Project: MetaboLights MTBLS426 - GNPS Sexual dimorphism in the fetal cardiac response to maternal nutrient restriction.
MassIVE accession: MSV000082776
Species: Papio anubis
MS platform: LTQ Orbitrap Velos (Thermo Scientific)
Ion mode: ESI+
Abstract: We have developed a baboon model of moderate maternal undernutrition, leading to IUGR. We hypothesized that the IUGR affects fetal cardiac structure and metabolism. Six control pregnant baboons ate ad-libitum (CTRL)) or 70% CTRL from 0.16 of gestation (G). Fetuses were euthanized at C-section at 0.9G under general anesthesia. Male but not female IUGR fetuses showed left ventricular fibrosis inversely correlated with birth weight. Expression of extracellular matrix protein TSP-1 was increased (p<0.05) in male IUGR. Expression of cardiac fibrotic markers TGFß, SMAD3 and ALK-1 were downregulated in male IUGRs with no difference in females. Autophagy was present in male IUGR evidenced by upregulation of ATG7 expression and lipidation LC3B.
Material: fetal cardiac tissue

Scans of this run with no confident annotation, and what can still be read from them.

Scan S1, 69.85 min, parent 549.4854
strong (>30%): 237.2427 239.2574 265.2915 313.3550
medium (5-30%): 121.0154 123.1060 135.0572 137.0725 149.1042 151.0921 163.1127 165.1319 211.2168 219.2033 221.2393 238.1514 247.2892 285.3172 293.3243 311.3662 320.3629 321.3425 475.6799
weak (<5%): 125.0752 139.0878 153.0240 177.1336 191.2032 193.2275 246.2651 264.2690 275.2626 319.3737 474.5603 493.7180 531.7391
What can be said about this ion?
Ion formula C35H65O4+; adduct and structure open. A better scan would help confirm this. Much of the strong signal is not assigned to this ion.

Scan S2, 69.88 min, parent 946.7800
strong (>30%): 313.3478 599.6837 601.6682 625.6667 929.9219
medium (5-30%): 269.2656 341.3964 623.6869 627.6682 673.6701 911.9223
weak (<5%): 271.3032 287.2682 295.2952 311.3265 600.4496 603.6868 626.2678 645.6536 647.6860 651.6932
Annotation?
Tentative composition C61H104NO6+.

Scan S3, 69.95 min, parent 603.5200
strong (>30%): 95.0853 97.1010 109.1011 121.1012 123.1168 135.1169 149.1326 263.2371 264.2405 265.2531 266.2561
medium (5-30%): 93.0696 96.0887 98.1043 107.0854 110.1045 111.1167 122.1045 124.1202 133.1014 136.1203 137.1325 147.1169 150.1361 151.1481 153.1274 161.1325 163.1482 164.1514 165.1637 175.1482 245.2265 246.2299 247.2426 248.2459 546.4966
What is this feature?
By mass alone: 165.1637 C12H21+, 163.1482 C12H19+, 161.1325 C12H17+, 153.1274 C10H17O+, 151.1481 C11H19+, 149.1326 C11H17+, 147.1169 C11H15+, 137.1325 C10H17+, 135.1169 C10H15+, 133.1014 C10H13+, 123.1168 C9H15+, 121.1012 C9H13+, 111.1167 C8H15+, 109.1011 C8H13+, 107.0854 C8H11+, 97.1010 C7H13+, 95.0853 C7H11+, 93.0696 C7H9+. Candidate ion formulas, none certain: C35H71O7+ (score 0.23, explains 83%).

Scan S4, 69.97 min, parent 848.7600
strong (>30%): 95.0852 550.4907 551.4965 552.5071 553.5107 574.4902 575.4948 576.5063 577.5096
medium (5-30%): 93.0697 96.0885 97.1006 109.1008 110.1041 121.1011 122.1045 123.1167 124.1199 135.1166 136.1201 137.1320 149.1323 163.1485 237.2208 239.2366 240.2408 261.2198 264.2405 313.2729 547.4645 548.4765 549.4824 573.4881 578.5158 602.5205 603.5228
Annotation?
Tentative composition C53H100NO6+. What was isolated is the M+2 isotope of that ion.

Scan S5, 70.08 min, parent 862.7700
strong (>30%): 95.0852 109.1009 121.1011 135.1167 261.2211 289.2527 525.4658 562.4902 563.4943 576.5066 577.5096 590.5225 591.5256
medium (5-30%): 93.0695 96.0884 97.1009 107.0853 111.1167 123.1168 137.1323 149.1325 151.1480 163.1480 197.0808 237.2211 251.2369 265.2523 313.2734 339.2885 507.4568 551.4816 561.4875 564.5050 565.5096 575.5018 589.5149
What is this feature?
Tentative composition C54H102NO6+. What was isolated is the M+2 isotope of that ion. (p = 0.52)

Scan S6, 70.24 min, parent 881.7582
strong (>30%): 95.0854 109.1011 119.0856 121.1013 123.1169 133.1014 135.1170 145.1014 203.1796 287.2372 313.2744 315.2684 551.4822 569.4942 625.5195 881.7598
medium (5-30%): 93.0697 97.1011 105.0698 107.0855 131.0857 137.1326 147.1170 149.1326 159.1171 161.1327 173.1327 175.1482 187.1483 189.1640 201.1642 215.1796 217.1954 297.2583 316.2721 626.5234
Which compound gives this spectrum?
C57H101O6+; most likely C57H100O6 as [M+H]+. No structure assigned. Likely class: Glycerolipids. (p = 0.78).
Peaks: 93.0697 C7H9+; 95.0854 C7H11+; 97.1011 C7H13+; 105.0698 C8H9+; 107.0855 C8H11+; 109.1011 C8H13+; 119.0856 C9H11+; 121.1013 C9H13+; 123.1169 C9H15+; 131.0857 C10H11+; 133.1014 C10H13+; 135.1170 C10H15+; 137.1326 C10H17+; 145.1014 C11H13+; 147.1170 C11H15+; 149.1326 C11H17+; 159.1171 C12H15+; 161.1327 C12H17+; 173.1327 C13H17+; 175.1482 C13H19+; 187.1483 C14H19+; 189.1640 C14H21+; 201.1642 C15H21+; 203.1796 C15H23+; 215.1796 C16H23+; 217.1954 C16H25+; 287.2372 C20H31O+; 297.2583 C22H33+; 313.2744 C19H37O3+; 315.2684 C22H35O+; 551.4822 C38H63O2+; 569.4942 C38H65O3+; 625.5195 C41H69O4+; 881.7598 precursor

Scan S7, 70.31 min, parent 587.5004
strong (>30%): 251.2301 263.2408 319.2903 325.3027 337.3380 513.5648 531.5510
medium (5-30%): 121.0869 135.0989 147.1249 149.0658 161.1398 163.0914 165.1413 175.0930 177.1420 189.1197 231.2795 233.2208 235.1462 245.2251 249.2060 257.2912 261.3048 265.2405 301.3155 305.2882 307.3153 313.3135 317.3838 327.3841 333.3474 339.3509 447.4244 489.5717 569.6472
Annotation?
Ion formula C38H67O4+; adduct and structure open. A better scan would help confirm this. Much of the strong signal is not assigned to this ion.

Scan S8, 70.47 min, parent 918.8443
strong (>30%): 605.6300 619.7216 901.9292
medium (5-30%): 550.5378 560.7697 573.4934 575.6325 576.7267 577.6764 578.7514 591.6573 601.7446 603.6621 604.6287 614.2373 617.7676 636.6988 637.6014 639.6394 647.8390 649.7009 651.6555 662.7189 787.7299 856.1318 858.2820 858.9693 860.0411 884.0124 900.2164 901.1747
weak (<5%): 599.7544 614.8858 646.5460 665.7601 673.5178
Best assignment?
Tentative composition C58H112NO6+.

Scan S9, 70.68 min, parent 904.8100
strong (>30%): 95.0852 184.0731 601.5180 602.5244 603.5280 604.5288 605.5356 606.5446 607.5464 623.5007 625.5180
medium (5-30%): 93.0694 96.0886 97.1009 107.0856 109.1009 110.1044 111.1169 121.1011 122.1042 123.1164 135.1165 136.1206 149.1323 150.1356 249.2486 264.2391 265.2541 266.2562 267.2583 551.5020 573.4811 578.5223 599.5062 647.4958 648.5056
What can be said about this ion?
By mass alone: 149.1323 C11H17+, 135.1165 C10H15+, 123.1164 C9H15+, 121.1011 C9H13+, 111.1169 C8H15+, 109.1009 C8H13+, 107.0856 C8H11+, 97.1009 C7H13+, 95.0852 C7H11+, 93.0694 C7H9+.

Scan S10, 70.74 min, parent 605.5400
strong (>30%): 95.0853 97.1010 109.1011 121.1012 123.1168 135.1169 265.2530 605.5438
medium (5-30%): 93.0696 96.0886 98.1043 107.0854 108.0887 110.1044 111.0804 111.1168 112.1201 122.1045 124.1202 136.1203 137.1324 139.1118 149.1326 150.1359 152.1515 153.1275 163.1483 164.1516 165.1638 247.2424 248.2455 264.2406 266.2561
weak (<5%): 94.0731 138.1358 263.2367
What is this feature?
By mass alone: 165.1638 C12H21+, 163.1483 C12H19+, 153.1275 C10H17O+, 149.1326 C11H17+, 139.1118 C9H15O+, 137.1324 C10H17+, 135.1169 C10H15+, 123.1168 C9H15+, 121.1012 C9H13+, 111.1168 C8H15+, 111.0804 C7H11O+, 109.1011 C8H13+, 107.0854 C8H11+, 97.1010 C7H13+, 95.0853 C7H11+, 93.0696 C7H9+. Candidate ion formulas, none certain: C39H74O2P+ (score 0.83, explains 72%). The first would be C39H73O2P as [M+H]+.

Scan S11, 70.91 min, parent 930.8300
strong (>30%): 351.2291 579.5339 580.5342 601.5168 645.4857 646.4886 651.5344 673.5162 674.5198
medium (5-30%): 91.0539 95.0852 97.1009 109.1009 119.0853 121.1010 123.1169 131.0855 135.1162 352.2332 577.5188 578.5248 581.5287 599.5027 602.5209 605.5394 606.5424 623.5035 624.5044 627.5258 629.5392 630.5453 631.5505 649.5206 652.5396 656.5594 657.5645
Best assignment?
By mass alone: 135.1162 C10H15+, 131.0855 C10H11+, 123.1169 C9H15+, 121.1010 C9H13+, 119.0853 C9H11+, 109.1009 C8H13+, 97.1009 C7H13+, 95.0852 C7H11+, 91.0539 C7H7+.

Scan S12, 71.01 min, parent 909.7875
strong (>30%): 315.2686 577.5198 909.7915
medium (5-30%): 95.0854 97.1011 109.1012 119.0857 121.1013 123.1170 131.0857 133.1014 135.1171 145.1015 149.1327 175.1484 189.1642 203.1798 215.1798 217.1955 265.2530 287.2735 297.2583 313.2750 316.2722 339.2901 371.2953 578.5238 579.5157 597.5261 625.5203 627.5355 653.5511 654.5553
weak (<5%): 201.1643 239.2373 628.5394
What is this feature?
C59H105O6+; most likely C59H104O6 as [M+H]+. No structure assigned. (p = 0.75).
Peaks: 95.0854 C7H11+; 97.1011 C7H13+; 109.1012 C8H13+; 119.0857 C9H11+; 121.1013 C9H13+; 123.1170 C9H15+; 131.0857 C10H11+; 133.1014 C10H13+; 135.1171 C10H15+; 145.1015 C11H13+; 149.1327 C11H17+; 175.1484 C13H19+; 189.1642 C14H21+; 201.1643 C15H21+; 203.1798 C15H23+; 215.1798 C16H23+; 217.1955 C16H25+; 239.2373 C16H31O+; 265.2530 C18H33O+; 287.2735 C21H35+; 297.2583 C22H33+; 313.2750 C19H37O3+; 315.2686 C22H35O+; 339.2901 C21H39O3+; 371.2953 C25H39O2+; 577.5198 C37H69O4+; 579.5157 C40H67O2+; 597.5261 C40H69O3+; 625.5203 C41H69O4+; 627.5355 C41H71O4+; 653.5511 C43H73O4+; 909.7915 precursor

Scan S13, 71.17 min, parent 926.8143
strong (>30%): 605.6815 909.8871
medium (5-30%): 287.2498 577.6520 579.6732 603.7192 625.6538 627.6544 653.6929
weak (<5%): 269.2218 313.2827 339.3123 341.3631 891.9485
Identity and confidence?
Tentative composition C59H108NO6+. (p = 0.82).
Peaks: 625.6538 C44H83N+•; 653.6929 C47H89+

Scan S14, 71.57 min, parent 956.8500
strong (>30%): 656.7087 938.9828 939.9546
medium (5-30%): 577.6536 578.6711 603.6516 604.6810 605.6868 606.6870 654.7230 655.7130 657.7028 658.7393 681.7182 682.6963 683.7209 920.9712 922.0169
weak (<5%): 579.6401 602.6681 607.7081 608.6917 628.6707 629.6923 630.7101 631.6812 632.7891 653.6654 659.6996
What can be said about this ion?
Tentative composition C61H112NO6+. What was isolated is the M+2 isotope of that ion.

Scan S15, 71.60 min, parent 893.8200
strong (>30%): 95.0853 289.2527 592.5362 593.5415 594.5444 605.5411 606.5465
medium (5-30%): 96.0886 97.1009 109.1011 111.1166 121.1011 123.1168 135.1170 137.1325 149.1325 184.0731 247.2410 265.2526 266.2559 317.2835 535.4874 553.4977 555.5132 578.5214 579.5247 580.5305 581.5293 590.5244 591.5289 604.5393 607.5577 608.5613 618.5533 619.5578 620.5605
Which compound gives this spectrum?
Tentative composition C55H109N2O6+. Another ion of the same compound would help confirm this. (p = 0.62).
Peaks: 95.0853 C7H11+; 97.1009 C7H13+; 109.1011 C8H13+; 111.1166 C8H15+; 121.1011 C9H13+; 123.1168 C9H15+; 135.1170 C10H15+; 137.1325 C10H17+; 149.1325 C11H17+; 247.2410 C18H31+; 265.2526 C18H33O+; 289.2527 C20H33O+; 317.2835 C22H37O+; 580.5305 C36H70NO4+; 591.5289 C33H71N2O6+; 594.5444 C37H72NO4+; 606.5465 C38H72NO4+; 608.5613 C38H74NO4+; 619.5578 C35H75N2O6+; 620.5605 C39H74NO4+

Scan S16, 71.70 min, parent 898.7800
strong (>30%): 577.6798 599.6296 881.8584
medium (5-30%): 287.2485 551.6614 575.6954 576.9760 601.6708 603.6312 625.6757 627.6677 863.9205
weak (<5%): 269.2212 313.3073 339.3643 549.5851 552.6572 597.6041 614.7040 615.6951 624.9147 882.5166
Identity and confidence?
Ion formula C55H105NNaO6+; adduct and structure open. Another ion of the same compound would help confirm this.
